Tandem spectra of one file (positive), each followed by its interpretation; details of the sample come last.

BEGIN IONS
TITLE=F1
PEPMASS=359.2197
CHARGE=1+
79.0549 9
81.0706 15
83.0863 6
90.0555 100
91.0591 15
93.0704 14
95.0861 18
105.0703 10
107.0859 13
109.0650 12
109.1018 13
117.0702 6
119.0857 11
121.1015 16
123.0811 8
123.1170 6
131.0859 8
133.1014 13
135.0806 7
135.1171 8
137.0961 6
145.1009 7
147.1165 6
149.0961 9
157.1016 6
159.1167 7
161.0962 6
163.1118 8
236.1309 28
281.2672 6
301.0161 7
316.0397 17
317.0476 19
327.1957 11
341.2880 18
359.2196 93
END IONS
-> Ion formula probably C20H32NaO4+. Another ion of the same compound would help confirm this. Retention 650 s.

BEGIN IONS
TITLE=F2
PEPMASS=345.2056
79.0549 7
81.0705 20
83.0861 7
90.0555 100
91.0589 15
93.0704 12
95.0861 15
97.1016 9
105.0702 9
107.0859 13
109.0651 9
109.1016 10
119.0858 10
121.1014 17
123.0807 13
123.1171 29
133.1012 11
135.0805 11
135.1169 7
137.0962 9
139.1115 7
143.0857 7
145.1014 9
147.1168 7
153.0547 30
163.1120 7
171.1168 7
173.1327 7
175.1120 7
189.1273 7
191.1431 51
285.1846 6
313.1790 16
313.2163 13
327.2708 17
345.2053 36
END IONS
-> Ion formula probably C21H29O4+. Estimated probability 0.80. Retention 650 s.
Peaks:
  79.0549 C6H7+
  81.0705 C6H9+
  83.0861 C6H11+
  93.0704 C7H9+
  95.0861 C7H11+
  97.1016 C7H13+
  105.0702 C8H9+
  107.0859 C8H11+
  109.0651 C7H9O+
  109.1016 C8H13+
  119.0858 C9H11+
  123.0807 C8H11O+
  123.1171 C9H15+
  135.1169 C10H15+
  137.0962 C9H13O+
  139.1115 C9H15O+
  143.0857 C11H11+
  147.1168 C11H15+
  153.0547 C8H9O3+
  163.1120 C11H15O+
  171.1168 C13H15+
  173.1327 C13H17+
  175.1120 C12H15O+
  189.1273 C13H17O+
  191.1431 C13H19O+
  285.1846 C19H25O2+ (C2H4O2 lost)
  345.2053 C21H29O4+ (precursor)

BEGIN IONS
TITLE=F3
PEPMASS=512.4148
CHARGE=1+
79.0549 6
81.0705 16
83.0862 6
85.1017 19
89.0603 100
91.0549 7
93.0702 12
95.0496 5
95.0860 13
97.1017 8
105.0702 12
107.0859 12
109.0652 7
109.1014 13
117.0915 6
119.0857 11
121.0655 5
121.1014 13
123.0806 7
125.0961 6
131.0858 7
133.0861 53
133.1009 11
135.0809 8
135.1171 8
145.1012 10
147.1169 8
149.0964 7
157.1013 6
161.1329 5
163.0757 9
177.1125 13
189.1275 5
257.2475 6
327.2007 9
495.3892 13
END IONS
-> Tentatively Dodecylheptaglycol, CCCCCCCCCCCCOCCOCCOCCOCCOCCOCCOCCO or a related isomer (C26H54O8, [M+NH4]+). Likely class: Organooxygen compounds. A better scan would help confirm this. Estimated probability 0.65. Retention 649 s.
Peaks:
  79.0549 C6H7+
  81.0705 C6H9+
  83.0862 C6H11+
  85.1017 C6H13+
  89.0603 C4H9O2+
  91.0549 C7H7+
  93.0702 C7H9+
  95.0496 C6H7O+
  95.0860 C7H11+
  97.1017 C7H13+
  105.0702 C8H9+
  107.0859 C8H11+
  109.0652 C7H9O+
  109.1014 C8H13+
  117.0915 C6H13O2+
  119.0857 C9H11+
  121.0655 C8H9O+
  123.0806 C8H11O+
  125.0961 C8H13O+
  135.1171 C10H15+
  147.1169 C11H15+
  149.0964 C10H13O+
  157.1013 C12H13+
  161.1329 C12H17+
  163.0757 C10H11O2+
  177.1125 C8H17O4+
  189.1275 C13H17O+
  257.2475 C16H33O2+
  327.2007 C14H31O8+
  495.3892 C26H55O8+ (NH3 lost)
Candidates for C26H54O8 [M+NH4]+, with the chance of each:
  Dodecylheptaglycol, CCCCCCCCCCCCOCCOCCOCCOCCOCCOCCOCCO (0.65)
  other (0.35)

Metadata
Source given for the study: environmental samples
Mass spectrometer: Q Exactive
Preparation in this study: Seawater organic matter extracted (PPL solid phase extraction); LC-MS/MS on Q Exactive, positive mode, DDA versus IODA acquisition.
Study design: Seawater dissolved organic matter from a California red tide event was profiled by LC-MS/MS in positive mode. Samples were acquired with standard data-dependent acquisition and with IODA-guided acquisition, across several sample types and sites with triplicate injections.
Method: IODA acquisition, positive mode
Material: seawater dissolved organic matter
Data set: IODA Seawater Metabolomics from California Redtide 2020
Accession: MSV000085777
